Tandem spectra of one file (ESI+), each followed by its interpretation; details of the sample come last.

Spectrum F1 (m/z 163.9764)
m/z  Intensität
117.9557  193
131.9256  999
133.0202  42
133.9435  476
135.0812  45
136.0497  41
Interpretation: Reads as inorganic or metal-containing ion. This scan alone may not settle the call. Elutes at 17.8 min.

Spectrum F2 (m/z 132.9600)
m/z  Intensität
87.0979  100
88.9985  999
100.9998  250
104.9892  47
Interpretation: Reads as inorganic or metal-containing ion. This scan alone may not settle the call. Elutes at 17.8 min.

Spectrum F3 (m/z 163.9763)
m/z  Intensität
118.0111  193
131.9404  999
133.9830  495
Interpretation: Reads as inorganic or metal-containing ion. This scan alone may not settle the call. Elutes at 17.8 min.

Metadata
Organism or sample type: Homo sapiens
MS platform: LTQ Orbitrap Velos (Thermo Scientific)
Study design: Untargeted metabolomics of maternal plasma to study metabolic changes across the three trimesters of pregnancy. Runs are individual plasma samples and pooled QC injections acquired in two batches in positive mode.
Material: maternal plasma
Project: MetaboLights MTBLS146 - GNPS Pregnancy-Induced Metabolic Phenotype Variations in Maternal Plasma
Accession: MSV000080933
